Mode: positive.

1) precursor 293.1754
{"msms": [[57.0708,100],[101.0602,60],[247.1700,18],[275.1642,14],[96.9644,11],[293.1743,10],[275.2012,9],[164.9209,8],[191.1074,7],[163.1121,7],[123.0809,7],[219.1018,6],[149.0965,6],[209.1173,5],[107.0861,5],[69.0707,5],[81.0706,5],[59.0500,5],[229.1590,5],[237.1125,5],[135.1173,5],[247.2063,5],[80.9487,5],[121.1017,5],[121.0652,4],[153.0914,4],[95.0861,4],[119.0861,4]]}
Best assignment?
Ion C17H25O4+, likely [M+H]+ of C17H24O4; structure open. The spectrum may be mixed. It comes off at 72 s. CE 27.5.
Annotated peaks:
293.1743 C17H25O4+ precursor
247.1700 C16H23O2+ (loss of CH2O2)
237.1125 C13H17O4+ (loss of C4H8)
229.1590 C16H21O+ (loss of CH2O2 + H2O)
219.1018 C13H15O3+ (loss of C4H10O)
209.1173 C12H17O3+ (loss of C5H8O)
191.1074 C12H15O2+
163.1121 C11H15O+
149.0965 C10H13O+
123.0809 C8H11O+
121.0652 C8H9O+
107.0861 C8H11+
101.0602 C5H9O2+
81.0706 C6H9+
69.0707 C5H9+
59.0500 C3H7O+
57.0708 C4H9+

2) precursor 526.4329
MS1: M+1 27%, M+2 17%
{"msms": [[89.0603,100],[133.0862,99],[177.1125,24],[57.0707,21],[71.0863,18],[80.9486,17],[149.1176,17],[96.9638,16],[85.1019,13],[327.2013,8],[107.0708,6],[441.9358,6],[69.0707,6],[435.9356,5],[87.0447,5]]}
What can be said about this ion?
[M+NH4]+ of C27H56O8; a weak lead is CCCCCCCCCCCCCOCCOCCOCCOCCOCCOCCOCCO or something close to it. It comes off at 72 s. CE 27.5.
Chance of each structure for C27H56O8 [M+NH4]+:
CCCCCCCCCCCCCOCCOCCOCCOCCOCCOCCOCCO 0.69
CC(C)CCCCCCCCCCOCCOCCOCCOCCOCCOCCOCCO 0.04
other 0.27
Annotated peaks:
107.0708 C4H11O3+
87.0447 C4H7O2+
85.1019 C6H13+
71.0863 C5H11+
69.0707 C5H9+
57.0707 C4H9+

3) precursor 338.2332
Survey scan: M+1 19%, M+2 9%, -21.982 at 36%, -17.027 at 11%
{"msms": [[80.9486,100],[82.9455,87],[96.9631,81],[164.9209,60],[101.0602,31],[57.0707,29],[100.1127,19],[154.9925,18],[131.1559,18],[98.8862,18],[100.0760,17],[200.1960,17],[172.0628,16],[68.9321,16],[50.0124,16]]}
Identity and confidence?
The ion is C19H32NO4+. Another ion of the same compound would help confirm this. Some main peaks are unassigned, so the spectrum may be mixed. It comes off at 73 s. CE 27.5.

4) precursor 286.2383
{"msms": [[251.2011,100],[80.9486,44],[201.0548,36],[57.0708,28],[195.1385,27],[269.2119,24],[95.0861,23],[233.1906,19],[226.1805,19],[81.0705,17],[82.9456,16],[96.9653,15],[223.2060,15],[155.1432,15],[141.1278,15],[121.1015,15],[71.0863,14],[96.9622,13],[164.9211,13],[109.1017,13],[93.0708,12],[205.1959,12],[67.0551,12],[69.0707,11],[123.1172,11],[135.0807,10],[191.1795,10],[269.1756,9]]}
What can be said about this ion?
Ion C16H32NO3+, likely [M+NH4]+ of C16H28O3; structure open. The spectrum may be mixed. It comes off at 73 s. CE 27.5.
Annotated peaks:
269.2119 C16H29O3+ (loss of NH3)
251.2011 C16H27O2+ (loss of H2O + NH3)
233.1906 C16H25O+ (loss of 2 H2O + NH3)
226.1805 C13H24NO2+ (loss of C3H8O)
223.2060 C15H27O+ (loss of CH5NO2)
205.1959 C15H25+ (loss of CH7NO3)
191.1795 C14H23+ (loss of C2H9NO3)
155.1432 C10H19O+
141.1278 C9H17O+
135.0807 C9H11O+
109.1017 C8H13+
95.0861 C7H11+
93.0708 C7H9+
81.0705 C6H9+
71.0863 C5H11+
69.0707 C5H9+
67.0551 C5H7+
57.0708 C4H9+

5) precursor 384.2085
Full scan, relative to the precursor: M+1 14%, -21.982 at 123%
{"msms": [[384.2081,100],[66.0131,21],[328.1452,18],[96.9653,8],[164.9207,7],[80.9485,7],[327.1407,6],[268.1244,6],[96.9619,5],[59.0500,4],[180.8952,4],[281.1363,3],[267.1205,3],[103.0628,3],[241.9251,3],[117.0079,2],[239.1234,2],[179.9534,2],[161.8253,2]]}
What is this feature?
The ion is C18H32NaO7+. The selected precursor is its M+1 isotope peak. It comes off at 74 s. CE 27.5.

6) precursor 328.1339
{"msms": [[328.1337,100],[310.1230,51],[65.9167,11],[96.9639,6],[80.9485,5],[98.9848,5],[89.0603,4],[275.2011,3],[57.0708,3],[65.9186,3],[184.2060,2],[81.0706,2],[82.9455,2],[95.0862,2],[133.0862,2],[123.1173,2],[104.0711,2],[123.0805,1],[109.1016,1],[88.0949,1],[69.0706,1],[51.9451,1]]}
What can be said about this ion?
Formula candidates: C22H18NO2+, score 0.89. If right, neutral C22H17NO2, [M+H]+. Assuming C22H18NO2+: assigned ions: 310.1230 C22H16NO+, 81.0706 C6H9+, 57.0708 C4H9+. The spectrum may be mixed. It comes off at 74 s. CE 27.5.

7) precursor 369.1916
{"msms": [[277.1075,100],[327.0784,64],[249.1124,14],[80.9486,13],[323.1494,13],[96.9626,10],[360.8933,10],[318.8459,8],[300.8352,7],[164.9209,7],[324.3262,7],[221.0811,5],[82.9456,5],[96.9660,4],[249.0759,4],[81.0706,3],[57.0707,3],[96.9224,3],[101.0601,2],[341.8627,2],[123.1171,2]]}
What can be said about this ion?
Ion C19H29O7+, likely [M+H]+ of C19H28O7; structure open. Some main peaks are unassigned, so the spectrum may be mixed. The spectrum may be mixed. It comes off at 74 s. CE 27.5.

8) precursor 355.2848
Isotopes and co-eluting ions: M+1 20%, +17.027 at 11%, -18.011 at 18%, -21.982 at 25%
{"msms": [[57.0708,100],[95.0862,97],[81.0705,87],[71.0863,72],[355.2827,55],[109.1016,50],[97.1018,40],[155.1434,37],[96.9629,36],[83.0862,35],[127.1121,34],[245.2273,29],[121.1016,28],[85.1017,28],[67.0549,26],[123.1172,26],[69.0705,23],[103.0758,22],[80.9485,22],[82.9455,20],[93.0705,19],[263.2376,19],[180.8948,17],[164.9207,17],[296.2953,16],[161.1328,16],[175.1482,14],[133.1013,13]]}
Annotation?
Formula candidates: C21H39O4+, score 0.90. If right, neutral C21H38O4, [M+H]+. Assuming C21H39O4+: peaks explained: 263.2376 C18H31O+, 245.2273 C18H29+, 175.1482 C13H19+, 161.1328 C12H17+, 155.1434 C10H19O+, 133.1013 C10H13+, 127.1121 C8H15O+, 109.1016 C8H13+, 103.0758 C5H11O2+, 97.1018 C7H13+, 95.0862 C7H11+, 93.0705 C7H9+, 85.1017 C6H13+, 83.0862 C6H11+, 81.0705 C6H9+, 71.0863 C5H11+, 69.0705 C5H9+, 67.0549 C5H7+, 57.0708 C4H9+. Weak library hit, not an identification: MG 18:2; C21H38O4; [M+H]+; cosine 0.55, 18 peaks. It comes off at 75 s. CE 27.5.

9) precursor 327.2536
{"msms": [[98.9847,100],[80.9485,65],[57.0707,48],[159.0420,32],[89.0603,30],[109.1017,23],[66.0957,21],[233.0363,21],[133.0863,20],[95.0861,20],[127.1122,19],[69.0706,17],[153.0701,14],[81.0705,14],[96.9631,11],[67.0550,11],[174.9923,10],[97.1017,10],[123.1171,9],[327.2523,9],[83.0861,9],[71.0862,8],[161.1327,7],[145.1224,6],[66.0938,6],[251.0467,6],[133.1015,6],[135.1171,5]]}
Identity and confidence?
Tentative composition C19H35O4+. This scan alone may not settle the call. The spectrum may be mixed. It comes off at 75 s. CE 27.5.

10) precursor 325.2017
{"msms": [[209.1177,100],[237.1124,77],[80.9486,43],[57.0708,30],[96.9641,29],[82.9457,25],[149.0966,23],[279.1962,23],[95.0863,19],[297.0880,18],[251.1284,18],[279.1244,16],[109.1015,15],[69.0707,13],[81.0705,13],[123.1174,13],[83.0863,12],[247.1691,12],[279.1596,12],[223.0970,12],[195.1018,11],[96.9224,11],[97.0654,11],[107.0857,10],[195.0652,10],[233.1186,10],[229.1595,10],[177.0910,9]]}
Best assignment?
Tentative composition C18H29O5+. This scan alone may not settle the call. The spectrum may be mixed. It comes off at 76 s. CE 27.5.
Chance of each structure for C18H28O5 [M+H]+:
Hymeglusin, CC(=CC(=O)O)C=C(C)CC(C)CCCCC1OC(=O)C1CO 0.11
other 0.89
Annotated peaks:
279.1962 C17H27O3+ (loss of CH2O2)
279.1596 C16H23O4+ (loss of C2H6O)
251.1284 C14H19O4+ (loss of C4H10O)
237.1124 C13H17O4+ (loss of C5H12O)
229.1595 C16H21O+ (loss of C2H8O4)
223.0970 C12H15O4+
209.1177 C12H17O3+
195.1018 C11H15O3+
195.0652 C10H11O4+
177.0910 C11H13O2+
149.0966 C10H13O+
109.1015 C8H13+
107.0857 C8H11+
97.0654 C6H9O+
95.0863 C7H11+
83.0863 C6H11+
81.0705 C6H9+
69.0707 C5H9+
57.0708 C4H9+

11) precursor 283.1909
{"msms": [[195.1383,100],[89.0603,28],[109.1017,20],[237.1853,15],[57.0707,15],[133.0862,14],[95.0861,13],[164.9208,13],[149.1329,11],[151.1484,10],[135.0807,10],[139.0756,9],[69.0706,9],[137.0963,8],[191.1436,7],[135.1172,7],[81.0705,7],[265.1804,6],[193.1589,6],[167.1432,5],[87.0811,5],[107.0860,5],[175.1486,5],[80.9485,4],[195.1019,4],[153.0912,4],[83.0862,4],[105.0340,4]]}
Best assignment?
Ion C16H27O4+, likely [M+H]+ of C16H26O4; structure open. The spectrum may be mixed. It comes off at 78 s. CE 27.5.
Annotated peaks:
265.1804 C16H25O3+ (loss of H2O)
237.1853 C15H25O2+ (loss of CH2O2)
195.1383 C12H19O2+ (loss of C4H8O2)
195.1019 C11H15O3+ (loss of C5H12O)
193.1589 C13H21O+ (loss of C3H6O3)
191.1436 C13H19O+ (loss of C3H8O3)
175.1486 C13H19+
167.1432 C11H19O+
153.0912 C9H13O2+
151.1484 C11H19+
139.0756 C8H11O2+
137.0963 C9H13O+
135.0807 C9H11O+
109.1017 C8H13+
107.0860 C8H11+
105.0340 C7H5O+
95.0861 C7H11+
87.0811 C5H11O+
83.0862 C6H11+
81.0705 C6H9+
69.0706 C5H9+
57.0707 C4H9+

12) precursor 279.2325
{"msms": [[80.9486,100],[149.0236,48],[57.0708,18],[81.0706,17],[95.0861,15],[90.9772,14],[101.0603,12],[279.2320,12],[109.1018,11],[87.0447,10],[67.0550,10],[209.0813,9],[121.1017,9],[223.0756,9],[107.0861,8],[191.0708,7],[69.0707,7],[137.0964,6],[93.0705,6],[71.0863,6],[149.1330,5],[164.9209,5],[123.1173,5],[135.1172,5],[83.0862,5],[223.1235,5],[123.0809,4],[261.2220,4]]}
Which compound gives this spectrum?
The ion is C18H31O2+. This scan alone may not settle the call. Some main peaks are unassigned, so the spectrum may be mixed. The spectrum may be mixed. It comes off at 80 s. CE 27.5.

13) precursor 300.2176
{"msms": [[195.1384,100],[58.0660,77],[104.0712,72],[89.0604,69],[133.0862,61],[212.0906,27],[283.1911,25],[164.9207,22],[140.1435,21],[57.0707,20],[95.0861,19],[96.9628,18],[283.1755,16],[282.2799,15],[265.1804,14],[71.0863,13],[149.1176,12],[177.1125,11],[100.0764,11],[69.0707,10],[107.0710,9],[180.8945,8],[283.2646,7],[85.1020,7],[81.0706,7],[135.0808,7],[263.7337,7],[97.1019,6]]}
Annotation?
Tentative composition C16H30NO4+. The spectrum may be mixed. It comes off at 81 s. CE 27.5.
Annotated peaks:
283.1911 C16H27O4+ (loss of NH3)
265.1804 C16H25O3+ (loss of H2O + NH3)
195.1384 C12H19O2+
135.0808 C9H11O+
107.0710 C4H11O3+
97.1019 C7H13+
95.0861 C7H11+
85.1020 C6H13+
81.0706 C6H9+
71.0863 C5H11+
69.0707 C5H9+
57.0707 C4H9+

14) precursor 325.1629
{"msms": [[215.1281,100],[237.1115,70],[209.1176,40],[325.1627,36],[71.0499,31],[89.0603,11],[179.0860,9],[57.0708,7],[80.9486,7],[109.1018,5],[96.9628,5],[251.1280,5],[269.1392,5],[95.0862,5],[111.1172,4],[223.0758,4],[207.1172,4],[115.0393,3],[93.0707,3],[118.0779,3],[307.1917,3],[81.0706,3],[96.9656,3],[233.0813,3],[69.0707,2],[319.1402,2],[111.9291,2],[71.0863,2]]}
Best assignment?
[M+Na]+ of C15H26O6, probably Tributyrin (C4:0), CCCC(=O)OCC(COC(=O)CCC)OC(=O)CCC. Class: Glycerolipids. The spectrum may be mixed. It comes off at 82 s. CE 27.5.
Chance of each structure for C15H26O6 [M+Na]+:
Tributyrin (C4:0), CCCC(=O)OCC(COC(=O)CCC)OC(=O)CCC 0.81
1,1-di(butanoyloxy)propyl butanoate, CCCC(=O)OC(CC)(OC(=O)CCC)OC(=O)CCC 0.04
2,3-bis(2-methylpropanoyloxy)propyl 2-methylpropanoate, CC(C)C(=O)OCC(COC(=O)C(C)C)OC(=O)C(C)C 0.03
other 0.12
Annotated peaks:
325.1627 C15H26NaO6+ precursor
269.1392 C14H21O5+ (loss of CH5NaO)
237.1115 C11H18NaO4+ (loss of C4H8O2)
215.1281 C11H19O4+
209.1176 C12H17O3+
111.1172 C8H15+
109.1018 C8H13+
95.0862 C7H11+
89.0603 C4H9O2+
71.0499 C4H7O+
57.0708 C4H9+

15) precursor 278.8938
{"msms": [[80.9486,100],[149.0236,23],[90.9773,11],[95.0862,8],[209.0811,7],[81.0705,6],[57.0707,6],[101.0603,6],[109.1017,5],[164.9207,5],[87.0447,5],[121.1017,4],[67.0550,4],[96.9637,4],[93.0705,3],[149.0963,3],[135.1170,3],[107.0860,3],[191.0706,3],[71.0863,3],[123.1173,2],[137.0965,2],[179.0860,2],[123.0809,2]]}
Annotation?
Fragments with one fitting formula: 57.0707 C4H9+. The spectrum may be mixed. It comes off at 83 s. CE 27.5.

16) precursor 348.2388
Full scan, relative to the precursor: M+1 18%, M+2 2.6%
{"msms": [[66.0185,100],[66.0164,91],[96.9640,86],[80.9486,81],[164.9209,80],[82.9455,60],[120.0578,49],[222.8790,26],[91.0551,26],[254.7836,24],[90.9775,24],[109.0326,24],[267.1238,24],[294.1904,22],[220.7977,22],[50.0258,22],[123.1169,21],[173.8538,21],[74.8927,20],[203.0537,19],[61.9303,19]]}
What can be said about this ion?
Tentative composition C17H34NO6+. This spectrum alone may not be enough to confirm it. Some main peaks are unassigned, so the spectrum may be mixed. It comes off at 84 s. CE 27.5.

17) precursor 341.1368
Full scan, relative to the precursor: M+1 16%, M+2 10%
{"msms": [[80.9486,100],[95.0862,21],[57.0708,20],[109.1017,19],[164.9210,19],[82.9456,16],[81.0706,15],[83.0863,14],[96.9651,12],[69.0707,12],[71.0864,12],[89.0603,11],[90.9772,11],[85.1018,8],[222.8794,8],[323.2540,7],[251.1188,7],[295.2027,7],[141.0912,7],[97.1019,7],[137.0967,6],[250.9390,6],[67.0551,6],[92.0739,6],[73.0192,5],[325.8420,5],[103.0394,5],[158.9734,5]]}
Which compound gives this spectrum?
The ion is C15H26KO6+. Another ion of the same compound would help confirm this. It comes off at 84 s. CE 27.5.

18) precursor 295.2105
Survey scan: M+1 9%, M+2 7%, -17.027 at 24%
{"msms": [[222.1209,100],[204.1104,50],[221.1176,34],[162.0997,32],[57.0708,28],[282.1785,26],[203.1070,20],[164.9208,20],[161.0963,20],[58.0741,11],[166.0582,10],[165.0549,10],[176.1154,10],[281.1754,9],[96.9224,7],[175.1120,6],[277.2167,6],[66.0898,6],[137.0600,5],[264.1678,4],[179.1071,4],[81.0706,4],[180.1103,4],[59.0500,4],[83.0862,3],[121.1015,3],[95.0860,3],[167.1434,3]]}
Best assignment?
The ion is C17H28NO3+. The selected precursor is its M+1 isotope peak. It comes off at 85 s. CE 27.5.

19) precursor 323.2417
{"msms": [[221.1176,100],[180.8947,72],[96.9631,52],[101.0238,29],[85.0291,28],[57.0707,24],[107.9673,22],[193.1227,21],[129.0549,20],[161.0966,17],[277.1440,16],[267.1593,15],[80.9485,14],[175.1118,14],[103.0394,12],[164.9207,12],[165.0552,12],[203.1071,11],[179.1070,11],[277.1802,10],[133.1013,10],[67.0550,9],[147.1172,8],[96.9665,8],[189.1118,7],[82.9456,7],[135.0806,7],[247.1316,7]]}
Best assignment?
Tentative composition C19H32NO3+. The selected precursor is its M+1 isotope peak. The spectrum may be mixed. It comes off at 85 s. CE 27.5.

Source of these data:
Organism or sample type: Homo sapiens
Acquired on: Thermo Q Exactive Orbitrap
Clinical group: healthy
Material: adipose tissue
Extract: hexane phase (neutral lipids)
Sample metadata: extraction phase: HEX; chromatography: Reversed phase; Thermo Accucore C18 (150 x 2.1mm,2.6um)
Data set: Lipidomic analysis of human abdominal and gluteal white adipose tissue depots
